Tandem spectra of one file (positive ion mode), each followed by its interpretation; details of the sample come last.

{"spectrum": "S1", "precursor": 545.3162, "peakList": [[87.043, 100, "C4H7O2+"], [133.086, 39, "C6H13O3+"], [177.109, 35], [89.058, 19], [545.311, 17, "precursor"], [221.145, 15], [219.120, 12], [178.087, 9], [526.795, 9], [115.081, 8], [381.704, 8], [381.189, 8], [131.075, 8], [320.990, 8], [229.048, 7, "C13H9O4+"], [543.785, 7], [536.766, 7], [88.048, 7], [232.045, 7], [386.167, 7], [538.778, 6], [80.052, 6], [150.060, 6], [480.177, 6], [368.134, 6], [132.992, 5], [482.578, 5], [501.859, 5], [543.741, 5], [501.301, 5], [277.090, 5, "C11H17O8+"], [473.762, 5], [486.255, 5], [542.360, 5], [265.170, 5], [353.219, 5]]}
Result: Ion formula probably C24H49O13+. Retention 198 s.

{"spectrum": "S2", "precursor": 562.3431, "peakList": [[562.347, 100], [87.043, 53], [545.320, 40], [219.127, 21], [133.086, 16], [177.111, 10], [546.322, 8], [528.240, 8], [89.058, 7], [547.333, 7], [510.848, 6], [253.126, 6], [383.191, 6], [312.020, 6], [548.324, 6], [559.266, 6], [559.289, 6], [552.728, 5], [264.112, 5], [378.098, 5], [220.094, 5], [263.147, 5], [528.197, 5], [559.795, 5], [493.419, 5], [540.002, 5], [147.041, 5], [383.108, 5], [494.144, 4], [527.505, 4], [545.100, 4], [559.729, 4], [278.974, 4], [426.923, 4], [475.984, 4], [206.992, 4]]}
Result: Small ions: 89.058 C4H9O2+, 87.043 C4H7O2+. Retention 199 s.

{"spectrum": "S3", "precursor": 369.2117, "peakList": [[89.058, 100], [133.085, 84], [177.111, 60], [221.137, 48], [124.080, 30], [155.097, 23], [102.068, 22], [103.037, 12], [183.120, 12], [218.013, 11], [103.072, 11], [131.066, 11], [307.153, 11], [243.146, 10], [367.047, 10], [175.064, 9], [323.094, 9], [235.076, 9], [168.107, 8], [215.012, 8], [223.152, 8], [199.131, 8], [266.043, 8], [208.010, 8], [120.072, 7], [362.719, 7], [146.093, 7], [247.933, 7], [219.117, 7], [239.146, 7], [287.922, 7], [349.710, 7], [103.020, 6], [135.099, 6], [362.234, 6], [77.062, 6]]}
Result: Probably not a sample metabolite as such: magnesium adduct ion, MgC15H36NO5Cl+. Retention 199 s.

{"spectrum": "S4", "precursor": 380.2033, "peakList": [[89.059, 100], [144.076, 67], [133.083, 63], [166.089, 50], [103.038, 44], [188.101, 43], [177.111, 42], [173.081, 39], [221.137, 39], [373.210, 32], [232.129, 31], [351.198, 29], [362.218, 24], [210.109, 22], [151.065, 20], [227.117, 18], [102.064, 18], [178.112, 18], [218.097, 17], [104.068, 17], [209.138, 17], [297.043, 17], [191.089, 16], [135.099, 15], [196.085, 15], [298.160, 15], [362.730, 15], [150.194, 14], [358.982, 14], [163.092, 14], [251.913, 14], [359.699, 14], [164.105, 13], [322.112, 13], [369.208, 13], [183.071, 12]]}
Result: Small ions: 103.038 C4H7O3+, 89.059 C4H9O2+. Possible markers: 89.059 (polyethylene glycol unit). Retention 200 s.

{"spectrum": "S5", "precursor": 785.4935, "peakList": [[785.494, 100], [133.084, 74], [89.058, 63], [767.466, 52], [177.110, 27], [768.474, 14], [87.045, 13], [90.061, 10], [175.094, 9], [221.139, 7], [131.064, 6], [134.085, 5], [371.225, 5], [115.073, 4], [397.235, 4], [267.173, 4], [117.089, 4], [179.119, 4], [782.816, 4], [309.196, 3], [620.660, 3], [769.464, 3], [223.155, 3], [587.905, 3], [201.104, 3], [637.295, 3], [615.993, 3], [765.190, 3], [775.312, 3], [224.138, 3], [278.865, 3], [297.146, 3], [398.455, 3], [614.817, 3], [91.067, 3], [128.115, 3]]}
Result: [M+NH4]+ of C34H70O18, probably HO-PEG17-OH, OCCOCCOCCOCCOCCOCCOCCOCCOCCOCCOCCOCCOCCOCCOCCOCCOCCO. The selected precursor is its M+1 isotope peak. Retention 200 s.

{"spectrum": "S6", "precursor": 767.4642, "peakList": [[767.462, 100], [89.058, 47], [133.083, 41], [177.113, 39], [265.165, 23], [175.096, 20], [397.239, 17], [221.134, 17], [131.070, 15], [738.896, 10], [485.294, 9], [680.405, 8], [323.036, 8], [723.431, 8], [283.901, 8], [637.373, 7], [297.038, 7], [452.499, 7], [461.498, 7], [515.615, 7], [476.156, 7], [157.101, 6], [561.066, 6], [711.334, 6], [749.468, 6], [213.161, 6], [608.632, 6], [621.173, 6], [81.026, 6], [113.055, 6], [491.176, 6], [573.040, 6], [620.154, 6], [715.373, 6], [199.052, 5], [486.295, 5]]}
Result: Ion formula probably C34H71O18+. Retention 200 s.

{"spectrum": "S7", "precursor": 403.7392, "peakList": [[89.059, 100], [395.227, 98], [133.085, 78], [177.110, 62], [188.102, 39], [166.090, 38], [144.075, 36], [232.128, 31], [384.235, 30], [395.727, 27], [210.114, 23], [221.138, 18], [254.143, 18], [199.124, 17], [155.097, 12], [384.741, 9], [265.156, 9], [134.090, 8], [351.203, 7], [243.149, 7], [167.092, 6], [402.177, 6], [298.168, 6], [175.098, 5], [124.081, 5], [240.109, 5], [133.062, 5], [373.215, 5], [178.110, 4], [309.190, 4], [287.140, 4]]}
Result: Small ions: 144.075 C5H10N3O2+, 89.059 C4H9O2+. Possible markers: 89.059 (polyethylene glycol unit). Retention 201 s.

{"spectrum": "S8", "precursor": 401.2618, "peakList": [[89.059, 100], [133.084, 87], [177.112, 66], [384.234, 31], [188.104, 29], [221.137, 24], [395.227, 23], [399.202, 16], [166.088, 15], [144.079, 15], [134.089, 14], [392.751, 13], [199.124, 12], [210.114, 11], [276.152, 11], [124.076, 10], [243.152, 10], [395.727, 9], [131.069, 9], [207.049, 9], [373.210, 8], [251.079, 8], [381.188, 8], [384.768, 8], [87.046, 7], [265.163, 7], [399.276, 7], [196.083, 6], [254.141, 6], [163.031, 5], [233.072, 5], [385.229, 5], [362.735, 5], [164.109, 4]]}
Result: Losses from the precursor: NH3 to 384.234. Small ions: 124.076 C7H10NO+, 89.059 C4H9O2+. Possible markers: 89.059 (polyethylene glycol unit). Retention 201 s.

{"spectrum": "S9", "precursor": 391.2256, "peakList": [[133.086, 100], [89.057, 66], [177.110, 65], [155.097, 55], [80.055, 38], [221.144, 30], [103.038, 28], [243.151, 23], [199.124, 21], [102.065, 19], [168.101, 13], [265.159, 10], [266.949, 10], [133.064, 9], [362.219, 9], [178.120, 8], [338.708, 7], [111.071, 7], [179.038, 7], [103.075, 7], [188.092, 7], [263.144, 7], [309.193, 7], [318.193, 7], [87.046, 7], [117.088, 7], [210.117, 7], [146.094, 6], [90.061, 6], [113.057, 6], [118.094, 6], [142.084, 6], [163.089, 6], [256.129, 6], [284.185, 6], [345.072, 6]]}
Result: Probably not a sample metabolite as such: magnesium adduct ion, MgC14H36N2O7Na+. Retention 202 s.

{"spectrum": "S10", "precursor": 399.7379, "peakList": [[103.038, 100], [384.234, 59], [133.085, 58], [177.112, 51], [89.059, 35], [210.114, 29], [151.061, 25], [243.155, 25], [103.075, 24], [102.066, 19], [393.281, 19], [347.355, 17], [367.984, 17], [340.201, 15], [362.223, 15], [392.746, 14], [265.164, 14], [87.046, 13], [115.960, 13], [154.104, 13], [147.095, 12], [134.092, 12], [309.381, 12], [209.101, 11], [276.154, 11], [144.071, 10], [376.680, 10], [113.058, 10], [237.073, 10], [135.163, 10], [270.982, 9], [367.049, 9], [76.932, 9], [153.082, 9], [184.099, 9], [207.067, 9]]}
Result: Small ions: 133.085 C6H13O3+, 103.038 C4H7O3+, 89.059 C4H9O2+. Possible markers: 133.085 (polyethylene glycol unit), 89.059 (polyethylene glycol unit). Retention 202 s.

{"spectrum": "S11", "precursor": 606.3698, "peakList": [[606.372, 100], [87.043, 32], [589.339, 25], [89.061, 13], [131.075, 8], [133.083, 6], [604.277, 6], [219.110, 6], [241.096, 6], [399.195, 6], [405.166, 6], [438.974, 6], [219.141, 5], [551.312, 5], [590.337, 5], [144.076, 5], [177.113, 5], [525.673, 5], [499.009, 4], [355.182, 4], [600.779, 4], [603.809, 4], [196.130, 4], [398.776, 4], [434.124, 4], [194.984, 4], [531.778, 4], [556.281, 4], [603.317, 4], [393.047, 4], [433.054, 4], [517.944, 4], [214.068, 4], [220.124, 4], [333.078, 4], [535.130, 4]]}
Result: Losses from the precursor: NH3 to 589.339. Small ions: 87.043 C4H7O2+. Retention 203 s.

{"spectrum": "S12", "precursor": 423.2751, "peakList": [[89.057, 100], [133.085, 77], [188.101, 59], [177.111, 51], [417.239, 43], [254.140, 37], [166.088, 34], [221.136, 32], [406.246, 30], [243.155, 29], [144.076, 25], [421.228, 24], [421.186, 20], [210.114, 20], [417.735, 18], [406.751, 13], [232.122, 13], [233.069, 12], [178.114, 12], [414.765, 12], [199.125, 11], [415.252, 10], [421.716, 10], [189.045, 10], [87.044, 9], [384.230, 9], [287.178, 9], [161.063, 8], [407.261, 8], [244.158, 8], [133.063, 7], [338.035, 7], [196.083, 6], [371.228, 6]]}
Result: Losses from the precursor: NH3 to 406.246. Small ions: 87.044 C4H7O2+. Retention 204 s.

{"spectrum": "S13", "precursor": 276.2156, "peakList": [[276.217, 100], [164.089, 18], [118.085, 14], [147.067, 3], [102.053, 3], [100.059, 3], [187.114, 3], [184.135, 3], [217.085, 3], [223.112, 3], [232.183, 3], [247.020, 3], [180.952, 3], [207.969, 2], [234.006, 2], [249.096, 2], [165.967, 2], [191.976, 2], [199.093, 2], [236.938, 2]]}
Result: Small ions: 118.085 C5H12NO2+, 102.053 C4H8NO2+. Retention 205 s.

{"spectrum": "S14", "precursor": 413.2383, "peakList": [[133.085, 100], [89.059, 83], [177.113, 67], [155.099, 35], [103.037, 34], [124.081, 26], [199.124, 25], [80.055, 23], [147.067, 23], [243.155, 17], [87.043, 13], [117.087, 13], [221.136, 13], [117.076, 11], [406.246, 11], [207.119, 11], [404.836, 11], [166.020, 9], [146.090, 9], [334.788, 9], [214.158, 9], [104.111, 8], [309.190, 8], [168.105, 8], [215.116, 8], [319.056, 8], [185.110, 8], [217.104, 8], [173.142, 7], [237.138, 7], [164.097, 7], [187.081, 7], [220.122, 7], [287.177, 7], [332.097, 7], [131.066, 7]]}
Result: Probably not a sample metabolite as such: magnesium adduct ion, MgC15H39N3O6S+. Retention 206 s.

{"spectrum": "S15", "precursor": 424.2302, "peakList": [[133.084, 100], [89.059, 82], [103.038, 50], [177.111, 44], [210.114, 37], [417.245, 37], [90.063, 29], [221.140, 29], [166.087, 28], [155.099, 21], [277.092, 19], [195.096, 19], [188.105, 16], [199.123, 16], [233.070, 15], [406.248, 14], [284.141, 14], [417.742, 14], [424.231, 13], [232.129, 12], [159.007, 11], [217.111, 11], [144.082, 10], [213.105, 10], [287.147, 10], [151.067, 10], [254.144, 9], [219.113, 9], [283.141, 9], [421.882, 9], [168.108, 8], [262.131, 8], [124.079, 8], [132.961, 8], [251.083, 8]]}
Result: Small ions: 103.038 C4H7O3+, 89.059 C4H9O2+. Possible markers: 89.059 (polyethylene glycol unit). Retention 206 s.

{"spectrum": "S16", "precursor": 439.2530, "peakList": [[89.058, 100, "C4H9O2+"], [133.085, 94, "C6H13O3+"], [177.111, 61, "C8H17O4+"], [166.089, 38], [144.076, 34], [221.139, 25], [188.103, 23], [210.114, 19], [155.099, 16], [232.127, 12], [134.087, 11], [87.042, 10], [243.151, 10], [254.143, 10], [199.125, 9], [131.069, 9, "C6H11O3+"], [124.079, 9], [102.067, 8], [265.162, 8, "C12H25O6+"], [178.116, 7], [428.265, 6], [439.255, 6, "precursor"], [90.061, 6], [309.188, 5, "C14H29O7+"], [429.261, 5], [428.763, 5], [80.054, 5], [397.242, 5, "C18H37O9+ loss of C2H2O"], [111.071, 4], [175.095, 4], [436.226, 3], [219.120, 3], [107.070, 3]]}
Result: Ion formula probably C20H39O10+. This scan alone may not settle the call. Retention 206 s.

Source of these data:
Organism or sample type: Homo sapiens
Mass spectrometer: maXis
Study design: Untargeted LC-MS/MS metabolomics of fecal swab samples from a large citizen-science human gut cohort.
Material: feces
Extract: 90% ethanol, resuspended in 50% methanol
Data set: AmericanGut3K dataset
Repository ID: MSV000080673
